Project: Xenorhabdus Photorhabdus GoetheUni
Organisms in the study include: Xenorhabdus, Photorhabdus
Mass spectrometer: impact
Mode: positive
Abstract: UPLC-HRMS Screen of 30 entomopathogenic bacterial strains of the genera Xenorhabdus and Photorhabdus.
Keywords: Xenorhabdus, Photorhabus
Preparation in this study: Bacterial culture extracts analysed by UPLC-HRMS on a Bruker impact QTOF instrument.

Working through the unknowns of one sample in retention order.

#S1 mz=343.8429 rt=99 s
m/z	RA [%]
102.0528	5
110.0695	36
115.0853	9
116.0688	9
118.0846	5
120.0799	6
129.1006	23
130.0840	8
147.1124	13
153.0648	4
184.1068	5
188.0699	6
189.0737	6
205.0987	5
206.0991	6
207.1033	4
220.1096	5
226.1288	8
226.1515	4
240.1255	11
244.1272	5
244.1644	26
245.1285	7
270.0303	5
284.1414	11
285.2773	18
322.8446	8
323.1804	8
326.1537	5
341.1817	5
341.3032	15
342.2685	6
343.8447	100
Fragments with one fitting formula: 118.0846 C5H12NO2+, 116.0688 C5H10NO2+, 115.0853 C5H11N2O+, 102.0528 C4H8NO2+.

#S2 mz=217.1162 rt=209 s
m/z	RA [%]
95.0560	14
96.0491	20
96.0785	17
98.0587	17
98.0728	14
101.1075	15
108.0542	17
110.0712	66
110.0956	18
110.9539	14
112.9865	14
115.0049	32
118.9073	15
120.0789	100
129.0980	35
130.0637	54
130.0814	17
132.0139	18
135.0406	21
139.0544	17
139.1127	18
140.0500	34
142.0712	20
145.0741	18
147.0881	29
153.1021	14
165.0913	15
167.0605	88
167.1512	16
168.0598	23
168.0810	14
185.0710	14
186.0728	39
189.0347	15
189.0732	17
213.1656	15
Losses from the precursor: CH5N to 186.0728. Fragments with one fitting formula: 101.1075 C5H13N2+.

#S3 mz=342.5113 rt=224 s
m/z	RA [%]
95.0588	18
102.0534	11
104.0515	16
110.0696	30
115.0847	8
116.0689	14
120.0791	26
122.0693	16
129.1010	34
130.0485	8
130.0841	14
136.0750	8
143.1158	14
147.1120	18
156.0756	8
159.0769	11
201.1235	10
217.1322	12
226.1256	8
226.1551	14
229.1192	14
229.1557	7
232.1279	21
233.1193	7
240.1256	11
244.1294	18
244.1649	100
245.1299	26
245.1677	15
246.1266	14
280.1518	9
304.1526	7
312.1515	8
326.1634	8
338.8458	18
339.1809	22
Fragments with one fitting formula: 116.0689 C5H10NO2+, 115.0847 C5H11N2O+, 102.0534 C4H8NO2+.

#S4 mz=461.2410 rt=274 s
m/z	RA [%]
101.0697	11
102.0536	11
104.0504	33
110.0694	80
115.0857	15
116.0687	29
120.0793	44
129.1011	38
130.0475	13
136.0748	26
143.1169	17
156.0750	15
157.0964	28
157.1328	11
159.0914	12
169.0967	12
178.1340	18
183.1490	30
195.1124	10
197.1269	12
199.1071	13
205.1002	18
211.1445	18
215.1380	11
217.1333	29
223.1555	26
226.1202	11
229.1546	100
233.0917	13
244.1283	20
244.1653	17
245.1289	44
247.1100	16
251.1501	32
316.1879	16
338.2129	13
Likely formula C20H36N4O6S ([M+H]+, ion C20H37N4O6S+). A better scan would help confirm this. Estimated probability 0.91.
Ranked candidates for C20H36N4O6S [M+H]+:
  CCC(C)C(NC(=O)C1CCCN1C(=O)C(CCSC)NC(=O)C(N)C(C)O)C(=O)O (in silico), p=10%
  CSCCC(NC(=O)C(N)C(C)O)C(=O)N1CCCC1C(=O)NC(CC(C)C)C(=O)O (in silico), p=5%
  none of these, p=85%
Peak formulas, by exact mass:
  101.0697 C4H9N2O+
  102.0536 C4H8NO2+
  104.0504 C4H10NS+
  110.0694 C5H8N3+
  115.0857 C5H11N2O+
  116.0687 C5H10NO2+
  120.0793 C8H10N+
  129.1011 C6H13N2O+
  130.0475 C5H8NO3+
  136.0748 C8H10NO+
  143.1169 C7H15N2O+
  156.0750 C6H10N3O2+
  157.0964 C7H13N2O2+
  157.1328 C8H17N2O+
  159.0914 C10H11N2+
  169.0967 C8H13N2O2+
  183.1490 C10H19N2O+
  197.1269 C10H17N2O2+
  199.1071 C9H15N2O3+
  215.1380 C10H19N2O3+
  338.2129 C19H32NO2S+ loss of CH5N3O4

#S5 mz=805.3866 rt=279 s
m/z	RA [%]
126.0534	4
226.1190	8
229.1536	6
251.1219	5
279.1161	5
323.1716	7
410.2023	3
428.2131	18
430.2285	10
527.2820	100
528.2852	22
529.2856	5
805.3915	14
Likely formula C37H56N8O10S ([M+H]+, ion C37H57N8O10S+). Estimated probability 0.84.
Ranked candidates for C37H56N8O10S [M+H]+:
  CSCCC(N)C(=O)NC(Cc1ccccc1)C(=O)N1CCCC1C(=O)N1CCCC1C(=O)NC(CCC(N)=O)C(=O)NC(CO)C(=O)NC(C(=O)O)C(C)C (in silico), p=21%
  none of these, p=79%
Peak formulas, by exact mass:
  229.1536 C11H21N2O3+
  805.3915 C37H57N8O10S+ (precursor)

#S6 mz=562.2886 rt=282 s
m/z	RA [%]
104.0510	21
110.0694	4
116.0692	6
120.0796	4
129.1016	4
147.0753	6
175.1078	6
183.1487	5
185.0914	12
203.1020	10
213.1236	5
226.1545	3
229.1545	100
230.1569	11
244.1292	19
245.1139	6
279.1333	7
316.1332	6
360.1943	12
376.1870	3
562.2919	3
Likely formula C24H43N5O8S ([M+H]+, ion C24H44N5O8S+). Estimated probability 0.86.
Peak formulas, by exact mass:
  104.0510 C4H10NS+
  116.0692 C5H10NO2+
  120.0796 C8H10N+
  147.0753 C5H11N2O3+
  175.1078 C7H15N2O3+
  183.1487 C10H19N2O+
  185.0914 C8H13N2O3+
  203.1020 C8H15N2O4+
  245.1139 C15H17O3+
  316.1332 C14H22NO7+

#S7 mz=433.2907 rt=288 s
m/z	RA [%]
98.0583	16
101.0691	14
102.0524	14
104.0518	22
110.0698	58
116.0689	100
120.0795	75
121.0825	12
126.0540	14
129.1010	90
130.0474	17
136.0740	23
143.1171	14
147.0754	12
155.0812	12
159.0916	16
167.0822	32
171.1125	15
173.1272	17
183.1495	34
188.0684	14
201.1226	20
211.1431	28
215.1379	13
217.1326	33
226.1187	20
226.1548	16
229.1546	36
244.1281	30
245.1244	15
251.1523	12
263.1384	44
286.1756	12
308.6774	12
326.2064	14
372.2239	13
Fragments with one fitting formula: 116.0689 C5H10NO2+, 102.0524 C4H8NO2+, 101.0691 C4H9N2O+.

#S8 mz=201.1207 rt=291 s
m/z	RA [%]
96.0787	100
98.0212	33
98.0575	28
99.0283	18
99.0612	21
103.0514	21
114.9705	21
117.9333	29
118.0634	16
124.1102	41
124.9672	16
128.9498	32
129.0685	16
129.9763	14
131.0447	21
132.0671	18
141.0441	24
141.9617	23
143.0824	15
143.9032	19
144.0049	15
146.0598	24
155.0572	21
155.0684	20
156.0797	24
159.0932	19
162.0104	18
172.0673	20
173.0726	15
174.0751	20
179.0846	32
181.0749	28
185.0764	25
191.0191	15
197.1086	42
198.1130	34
Best ion formula, uncertain: C9H17N2O3+. Possibly formed in the source. Some main peaks are unassigned, so the spectrum may be mixed.

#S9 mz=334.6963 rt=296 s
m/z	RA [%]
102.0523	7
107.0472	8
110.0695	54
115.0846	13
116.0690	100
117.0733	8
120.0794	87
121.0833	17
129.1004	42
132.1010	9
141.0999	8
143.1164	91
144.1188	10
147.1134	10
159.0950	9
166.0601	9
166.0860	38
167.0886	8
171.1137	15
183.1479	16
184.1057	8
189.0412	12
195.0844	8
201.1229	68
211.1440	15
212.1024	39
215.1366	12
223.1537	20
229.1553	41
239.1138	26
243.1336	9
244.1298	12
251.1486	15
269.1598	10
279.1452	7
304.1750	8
Fragments with one fitting formula: 116.0690 C5H10NO2+, 115.0846 C5H11N2O+, 102.0523 C4H8NO2+.

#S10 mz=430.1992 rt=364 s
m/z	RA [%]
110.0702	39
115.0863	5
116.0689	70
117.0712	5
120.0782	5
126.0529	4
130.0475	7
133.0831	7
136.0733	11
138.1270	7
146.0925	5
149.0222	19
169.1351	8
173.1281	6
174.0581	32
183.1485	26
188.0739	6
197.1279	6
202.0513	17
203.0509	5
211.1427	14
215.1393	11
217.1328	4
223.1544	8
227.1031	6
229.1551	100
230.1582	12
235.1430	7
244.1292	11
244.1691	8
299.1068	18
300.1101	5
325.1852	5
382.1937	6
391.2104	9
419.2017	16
Fragments with one fitting formula: 138.1270 C9H16N+, 116.0689 C5H10NO2+.

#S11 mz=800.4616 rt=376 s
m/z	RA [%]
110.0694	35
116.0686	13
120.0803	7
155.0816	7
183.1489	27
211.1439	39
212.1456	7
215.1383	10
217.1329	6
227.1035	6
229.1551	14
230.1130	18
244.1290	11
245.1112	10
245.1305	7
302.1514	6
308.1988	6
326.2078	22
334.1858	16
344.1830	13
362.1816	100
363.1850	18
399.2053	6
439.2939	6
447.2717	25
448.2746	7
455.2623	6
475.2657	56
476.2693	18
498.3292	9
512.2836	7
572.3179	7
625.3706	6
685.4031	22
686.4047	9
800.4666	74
Best ion formula, uncertain: C39H62N9O9+. Estimated probability 0.51.
Peak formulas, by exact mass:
  110.0694 C5H8N3+
  120.0803 C8H10N+
  155.0816 C7H11N2O2+
  183.1489 C10H19N2O+
  215.1383 C10H19N2O3+
  217.1329 C13H17N2O+
  800.4666 C39H62N9O9+ (precursor)

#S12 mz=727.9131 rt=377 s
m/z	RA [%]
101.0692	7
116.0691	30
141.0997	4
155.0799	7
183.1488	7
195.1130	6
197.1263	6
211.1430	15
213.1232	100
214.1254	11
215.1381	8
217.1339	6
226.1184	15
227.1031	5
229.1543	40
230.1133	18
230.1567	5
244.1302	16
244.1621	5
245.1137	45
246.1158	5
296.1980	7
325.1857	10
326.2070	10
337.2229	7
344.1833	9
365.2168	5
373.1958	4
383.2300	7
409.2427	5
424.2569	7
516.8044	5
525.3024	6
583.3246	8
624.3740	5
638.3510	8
Fragments with one fitting formula: 116.0691 C5H10NO2+, 101.0692 C4H9N2O+.

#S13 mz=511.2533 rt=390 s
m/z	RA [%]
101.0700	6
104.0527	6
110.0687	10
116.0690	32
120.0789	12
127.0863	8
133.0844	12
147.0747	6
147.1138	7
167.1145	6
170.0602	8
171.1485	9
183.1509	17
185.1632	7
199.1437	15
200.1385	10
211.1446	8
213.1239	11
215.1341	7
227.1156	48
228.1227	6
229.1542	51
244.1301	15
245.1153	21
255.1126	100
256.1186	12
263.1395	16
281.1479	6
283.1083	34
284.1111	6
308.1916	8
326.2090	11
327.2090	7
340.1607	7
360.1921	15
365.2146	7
Likely formula C27H34N4O6 ([M+H]+, ion C27H35N4O6+). A better scan would help confirm this. Estimated probability 0.86.
Peak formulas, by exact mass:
  101.0700 C4H9N2O+
  110.0687 C5H8N3+
  116.0690 C5H10NO2+
  120.0789 C8H10N+
  127.0863 C6H11N2O+
  147.0747 C5H11N2O3+
  147.1138 C11H15+
  167.1145 C9H15N2O+
  170.0602 C11H8NO+
  171.1485 C9H19N2O+
  185.1632 C10H21N2O+
  199.1437 C10H19N2O2+
  200.1385 C9H18N3O2+
  211.1446 C16H19+
  227.1156 C14H15N2O+
  228.1227 C11H18NO4+
  244.1301 C15H18NO2+
  245.1153 C15H17O3+
  283.1083 C16H15N2O3+
  326.2090 C21H28NO2+ loss of C6H7N3O4
  327.2090 C25H27+ loss of C2H8N4O6
  340.1607 C19H22N3O3+ loss of C8H13NO3
  365.2146 C18H29N4O4+ loss of C9H6O2

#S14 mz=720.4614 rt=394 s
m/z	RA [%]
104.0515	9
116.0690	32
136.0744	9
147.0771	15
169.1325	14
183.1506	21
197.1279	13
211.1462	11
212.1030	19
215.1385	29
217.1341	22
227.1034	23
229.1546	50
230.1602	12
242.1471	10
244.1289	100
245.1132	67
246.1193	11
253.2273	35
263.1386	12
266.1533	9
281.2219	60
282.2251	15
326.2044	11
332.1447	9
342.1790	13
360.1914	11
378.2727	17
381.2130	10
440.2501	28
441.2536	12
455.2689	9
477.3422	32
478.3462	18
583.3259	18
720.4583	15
Fragments with one fitting formula: 116.0690 C5H10NO2+.

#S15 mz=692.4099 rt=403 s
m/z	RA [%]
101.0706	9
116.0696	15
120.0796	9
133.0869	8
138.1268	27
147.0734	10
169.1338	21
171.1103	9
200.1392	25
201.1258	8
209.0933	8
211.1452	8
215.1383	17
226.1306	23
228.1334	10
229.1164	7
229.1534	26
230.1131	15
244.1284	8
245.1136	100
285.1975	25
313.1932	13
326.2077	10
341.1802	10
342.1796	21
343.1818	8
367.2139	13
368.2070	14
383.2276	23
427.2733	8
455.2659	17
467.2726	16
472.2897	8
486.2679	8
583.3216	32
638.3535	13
Fragments with one fitting formula: 169.1338 C9H17N2O+, 147.0734 C5H11N2O3+, 116.0696 C5H10NO2+, 101.0706 C4H9N2O+.

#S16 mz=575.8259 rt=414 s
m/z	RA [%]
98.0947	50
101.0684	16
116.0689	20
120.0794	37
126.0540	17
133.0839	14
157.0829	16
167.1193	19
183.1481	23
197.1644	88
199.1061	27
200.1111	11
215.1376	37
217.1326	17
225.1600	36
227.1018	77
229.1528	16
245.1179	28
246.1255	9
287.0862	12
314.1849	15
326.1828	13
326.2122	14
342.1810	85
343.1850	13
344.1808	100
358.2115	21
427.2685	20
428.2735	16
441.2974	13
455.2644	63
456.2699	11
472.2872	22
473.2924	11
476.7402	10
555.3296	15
Fragments with one fitting formula: 116.0689 C5H10NO2+, 101.0684 C4H9N2O+, 98.0947 C6H12N+.
